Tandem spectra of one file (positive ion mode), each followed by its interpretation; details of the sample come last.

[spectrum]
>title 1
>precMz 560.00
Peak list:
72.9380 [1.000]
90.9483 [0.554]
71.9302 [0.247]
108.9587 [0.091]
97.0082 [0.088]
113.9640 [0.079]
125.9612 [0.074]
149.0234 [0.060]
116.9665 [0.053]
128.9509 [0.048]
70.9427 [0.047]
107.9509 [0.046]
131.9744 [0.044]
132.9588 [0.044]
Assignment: Likely inorganic or metal-containing ion. It comes off at 1.5 min.

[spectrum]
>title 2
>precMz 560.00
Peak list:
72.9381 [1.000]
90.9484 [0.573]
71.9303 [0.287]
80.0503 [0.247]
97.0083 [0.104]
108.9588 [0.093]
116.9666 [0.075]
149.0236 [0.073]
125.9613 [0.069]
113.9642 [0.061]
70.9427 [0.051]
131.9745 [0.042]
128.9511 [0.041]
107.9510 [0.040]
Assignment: Likely inorganic or metal-containing ion. It comes off at 2.0 min.

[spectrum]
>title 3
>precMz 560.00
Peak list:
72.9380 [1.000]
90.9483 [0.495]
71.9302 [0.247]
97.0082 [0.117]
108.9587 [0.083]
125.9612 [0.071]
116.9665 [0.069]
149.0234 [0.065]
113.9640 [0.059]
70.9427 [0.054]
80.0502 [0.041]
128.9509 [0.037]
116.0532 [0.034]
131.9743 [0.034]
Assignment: Likely inorganic or metal-containing ion. It comes off at 2.9 min.

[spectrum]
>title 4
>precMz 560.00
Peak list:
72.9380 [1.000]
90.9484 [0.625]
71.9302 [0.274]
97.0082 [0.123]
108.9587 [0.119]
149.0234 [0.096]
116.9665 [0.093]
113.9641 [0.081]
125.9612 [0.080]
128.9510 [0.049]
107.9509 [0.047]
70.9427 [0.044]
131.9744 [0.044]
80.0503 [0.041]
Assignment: Likely inorganic or metal-containing ion. It comes off at 3.3 min.

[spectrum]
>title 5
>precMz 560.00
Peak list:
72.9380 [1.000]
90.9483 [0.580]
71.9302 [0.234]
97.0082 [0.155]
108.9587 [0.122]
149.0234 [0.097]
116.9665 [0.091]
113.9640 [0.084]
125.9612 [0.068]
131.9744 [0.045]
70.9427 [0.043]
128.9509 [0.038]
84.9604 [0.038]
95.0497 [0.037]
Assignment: Likely inorganic or metal-containing ion. It comes off at 3.7 min.

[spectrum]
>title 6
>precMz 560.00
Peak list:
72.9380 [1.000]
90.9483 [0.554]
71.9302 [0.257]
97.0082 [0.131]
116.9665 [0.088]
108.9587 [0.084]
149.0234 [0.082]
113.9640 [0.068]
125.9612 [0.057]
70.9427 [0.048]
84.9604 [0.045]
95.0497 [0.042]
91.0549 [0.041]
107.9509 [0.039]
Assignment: Likely inorganic or metal-containing ion. It comes off at 4.5 min.

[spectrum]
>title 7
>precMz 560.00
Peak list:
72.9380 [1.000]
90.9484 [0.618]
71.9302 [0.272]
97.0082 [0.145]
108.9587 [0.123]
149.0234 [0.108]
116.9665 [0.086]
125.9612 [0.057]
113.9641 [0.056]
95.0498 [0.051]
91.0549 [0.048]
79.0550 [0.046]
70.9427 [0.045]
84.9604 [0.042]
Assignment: Likely inorganic or metal-containing ion. It comes off at 5.4 min.

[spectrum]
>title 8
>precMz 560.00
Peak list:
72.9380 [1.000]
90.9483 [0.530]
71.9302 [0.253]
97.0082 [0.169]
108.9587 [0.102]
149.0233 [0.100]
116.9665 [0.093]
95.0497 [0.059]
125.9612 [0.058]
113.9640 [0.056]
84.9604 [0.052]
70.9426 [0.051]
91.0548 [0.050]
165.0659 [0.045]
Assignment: Likely inorganic or metal-containing ion. It comes off at 6.2 min.

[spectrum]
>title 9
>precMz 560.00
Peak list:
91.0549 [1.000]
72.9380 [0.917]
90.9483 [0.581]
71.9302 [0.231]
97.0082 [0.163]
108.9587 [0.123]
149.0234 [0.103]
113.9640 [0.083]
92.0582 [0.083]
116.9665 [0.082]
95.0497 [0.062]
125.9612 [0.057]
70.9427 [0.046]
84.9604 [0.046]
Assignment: Likely inorganic or metal-containing ion. It comes off at 6.6 min.

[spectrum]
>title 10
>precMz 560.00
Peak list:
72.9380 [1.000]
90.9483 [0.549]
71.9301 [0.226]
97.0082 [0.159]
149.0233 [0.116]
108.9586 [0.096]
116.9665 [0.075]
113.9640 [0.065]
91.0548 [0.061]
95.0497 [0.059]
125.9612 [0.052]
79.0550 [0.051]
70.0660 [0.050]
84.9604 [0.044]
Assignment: Likely inorganic or metal-containing ion. It comes off at 7.0 min.

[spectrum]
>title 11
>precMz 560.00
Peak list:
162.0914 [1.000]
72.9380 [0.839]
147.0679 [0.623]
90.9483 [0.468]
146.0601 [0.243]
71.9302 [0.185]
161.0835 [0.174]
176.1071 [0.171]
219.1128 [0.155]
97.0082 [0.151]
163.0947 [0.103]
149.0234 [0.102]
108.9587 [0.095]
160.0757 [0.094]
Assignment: Likely inorganic or metal-containing ion. This scan alone may not settle the call. It comes off at 8.0 min.

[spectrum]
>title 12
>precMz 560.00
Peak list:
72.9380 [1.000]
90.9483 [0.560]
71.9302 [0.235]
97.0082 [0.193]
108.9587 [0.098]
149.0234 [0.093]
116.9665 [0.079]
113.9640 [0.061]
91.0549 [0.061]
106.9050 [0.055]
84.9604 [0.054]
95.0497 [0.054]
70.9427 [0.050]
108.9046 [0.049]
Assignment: Likely inorganic or metal-containing ion. It comes off at 8.4 min.

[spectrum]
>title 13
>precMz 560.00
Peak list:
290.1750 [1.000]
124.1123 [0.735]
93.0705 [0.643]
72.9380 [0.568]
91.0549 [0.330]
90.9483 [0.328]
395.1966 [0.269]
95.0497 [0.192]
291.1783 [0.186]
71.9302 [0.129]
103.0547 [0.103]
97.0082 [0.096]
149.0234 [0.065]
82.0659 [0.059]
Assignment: Likely inorganic or metal-containing ion. This scan alone may not settle the call. It comes off at 8.8 min.

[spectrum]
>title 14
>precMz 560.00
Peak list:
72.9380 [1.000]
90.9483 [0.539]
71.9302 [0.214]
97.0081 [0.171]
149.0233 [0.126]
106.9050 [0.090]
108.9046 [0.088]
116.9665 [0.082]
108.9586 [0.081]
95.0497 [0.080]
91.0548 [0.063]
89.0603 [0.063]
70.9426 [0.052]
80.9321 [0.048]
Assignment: Likely inorganic or metal-containing ion. It comes off at 9.6 min.

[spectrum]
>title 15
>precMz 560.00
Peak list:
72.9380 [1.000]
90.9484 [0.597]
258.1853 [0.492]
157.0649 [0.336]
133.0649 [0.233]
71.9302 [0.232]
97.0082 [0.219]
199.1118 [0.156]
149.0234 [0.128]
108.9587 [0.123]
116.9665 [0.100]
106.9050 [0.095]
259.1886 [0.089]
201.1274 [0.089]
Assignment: Likely inorganic or metal-containing ion. It comes off at 10.0 min.

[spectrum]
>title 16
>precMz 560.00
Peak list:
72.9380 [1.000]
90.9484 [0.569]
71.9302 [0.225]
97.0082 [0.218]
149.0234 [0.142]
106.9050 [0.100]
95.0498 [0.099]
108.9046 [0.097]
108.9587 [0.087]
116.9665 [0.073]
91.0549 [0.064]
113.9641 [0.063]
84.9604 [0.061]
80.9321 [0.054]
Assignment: Likely inorganic or metal-containing ion. It comes off at 10.5 min.

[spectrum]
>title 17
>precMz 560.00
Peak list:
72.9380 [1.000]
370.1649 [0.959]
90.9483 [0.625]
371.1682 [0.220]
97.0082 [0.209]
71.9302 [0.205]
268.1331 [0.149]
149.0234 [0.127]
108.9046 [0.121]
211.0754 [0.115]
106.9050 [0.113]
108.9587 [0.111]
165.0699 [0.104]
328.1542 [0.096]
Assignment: Likely inorganic or metal-containing ion. This scan alone may not settle the call. It comes off at 11.3 min.

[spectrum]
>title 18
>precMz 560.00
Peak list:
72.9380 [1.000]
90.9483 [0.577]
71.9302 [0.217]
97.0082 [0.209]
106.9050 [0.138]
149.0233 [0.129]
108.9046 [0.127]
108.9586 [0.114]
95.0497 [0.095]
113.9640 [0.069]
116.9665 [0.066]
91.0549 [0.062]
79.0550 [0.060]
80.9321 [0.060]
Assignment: Likely inorganic or metal-containing ion. It comes off at 12.1 min.

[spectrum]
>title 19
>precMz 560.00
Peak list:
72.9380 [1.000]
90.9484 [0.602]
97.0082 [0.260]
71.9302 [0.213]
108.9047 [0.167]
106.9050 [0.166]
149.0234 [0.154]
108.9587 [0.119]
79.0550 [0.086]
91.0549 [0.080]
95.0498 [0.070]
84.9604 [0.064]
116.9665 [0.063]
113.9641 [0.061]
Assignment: Likely inorganic or metal-containing ion. It comes off at 13.0 min.

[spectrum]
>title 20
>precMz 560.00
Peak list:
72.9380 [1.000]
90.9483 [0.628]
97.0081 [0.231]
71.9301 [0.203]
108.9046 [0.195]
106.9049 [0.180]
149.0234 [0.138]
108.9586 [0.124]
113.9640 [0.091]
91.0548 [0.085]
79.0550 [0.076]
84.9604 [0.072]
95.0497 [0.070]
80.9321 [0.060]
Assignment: Likely inorganic or metal-containing ion. It comes off at 13.4 min.

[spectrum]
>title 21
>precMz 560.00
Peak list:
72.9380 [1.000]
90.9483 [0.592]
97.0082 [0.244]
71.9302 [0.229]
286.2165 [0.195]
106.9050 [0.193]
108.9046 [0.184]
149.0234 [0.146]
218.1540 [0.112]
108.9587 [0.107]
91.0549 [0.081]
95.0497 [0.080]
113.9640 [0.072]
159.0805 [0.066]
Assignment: Likely inorganic or metal-containing ion. It comes off at 13.8 min.

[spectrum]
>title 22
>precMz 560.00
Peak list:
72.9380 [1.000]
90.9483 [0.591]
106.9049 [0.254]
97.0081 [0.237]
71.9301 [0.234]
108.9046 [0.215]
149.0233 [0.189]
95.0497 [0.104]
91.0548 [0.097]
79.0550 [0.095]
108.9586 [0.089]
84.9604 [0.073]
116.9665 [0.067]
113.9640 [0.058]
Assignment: Likely inorganic or metal-containing ion. It comes off at 14.6 min.

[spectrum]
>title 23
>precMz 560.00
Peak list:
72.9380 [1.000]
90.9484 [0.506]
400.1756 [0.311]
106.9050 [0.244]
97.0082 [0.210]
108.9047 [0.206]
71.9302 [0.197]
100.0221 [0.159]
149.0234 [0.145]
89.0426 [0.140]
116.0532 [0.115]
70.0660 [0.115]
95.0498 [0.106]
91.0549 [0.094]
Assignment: Likely inorganic or metal-containing ion. It comes off at 15.5 min.

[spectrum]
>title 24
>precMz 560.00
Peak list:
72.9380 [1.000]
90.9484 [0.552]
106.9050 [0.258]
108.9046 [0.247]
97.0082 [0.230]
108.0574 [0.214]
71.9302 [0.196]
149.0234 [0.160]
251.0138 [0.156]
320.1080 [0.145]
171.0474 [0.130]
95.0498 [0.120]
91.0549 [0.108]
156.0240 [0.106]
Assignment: Likely inorganic or metal-containing ion. This scan alone may not settle the call. It comes off at 16.3 min.

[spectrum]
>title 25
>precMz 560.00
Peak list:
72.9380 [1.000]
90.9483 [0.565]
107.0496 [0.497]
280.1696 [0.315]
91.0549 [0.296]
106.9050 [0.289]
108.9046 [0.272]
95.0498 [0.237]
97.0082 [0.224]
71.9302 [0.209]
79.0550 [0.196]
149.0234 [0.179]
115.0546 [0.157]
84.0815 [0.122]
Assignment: Likely inorganic or metal-containing ion. This scan alone may not settle the call. It comes off at 16.7 min.

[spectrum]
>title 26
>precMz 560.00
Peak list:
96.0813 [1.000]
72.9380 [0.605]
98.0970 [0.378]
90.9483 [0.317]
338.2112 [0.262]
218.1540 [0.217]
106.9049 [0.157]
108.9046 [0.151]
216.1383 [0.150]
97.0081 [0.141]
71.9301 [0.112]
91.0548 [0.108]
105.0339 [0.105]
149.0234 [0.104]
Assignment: Likely inorganic or metal-containing ion. This scan alone may not settle the call. It comes off at 17.1 min.

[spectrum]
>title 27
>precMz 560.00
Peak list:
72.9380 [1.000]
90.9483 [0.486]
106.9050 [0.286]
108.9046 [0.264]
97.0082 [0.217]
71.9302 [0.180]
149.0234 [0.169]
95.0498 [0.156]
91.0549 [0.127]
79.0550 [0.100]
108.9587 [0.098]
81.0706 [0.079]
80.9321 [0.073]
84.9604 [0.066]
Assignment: Likely inorganic or metal-containing ion. This scan alone may not settle the call. It comes off at 18.0 min.

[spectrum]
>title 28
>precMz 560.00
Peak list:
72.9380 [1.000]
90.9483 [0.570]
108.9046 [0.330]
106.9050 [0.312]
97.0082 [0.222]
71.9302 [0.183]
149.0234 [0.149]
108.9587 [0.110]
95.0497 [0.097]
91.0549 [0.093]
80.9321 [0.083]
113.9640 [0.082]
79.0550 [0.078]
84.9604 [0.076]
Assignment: Likely inorganic or metal-containing ion. This scan alone may not settle the call. It comes off at 18.8 min.

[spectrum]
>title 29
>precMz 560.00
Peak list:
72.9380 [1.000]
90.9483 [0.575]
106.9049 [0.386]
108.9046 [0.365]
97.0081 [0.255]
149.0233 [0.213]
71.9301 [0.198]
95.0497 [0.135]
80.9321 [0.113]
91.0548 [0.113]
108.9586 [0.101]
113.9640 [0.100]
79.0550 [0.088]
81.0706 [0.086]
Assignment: Likely inorganic or metal-containing ion. This scan alone may not settle the call. It comes off at 19.7 min.

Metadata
Acquired on: Q Exactive
Run type: standard
Title: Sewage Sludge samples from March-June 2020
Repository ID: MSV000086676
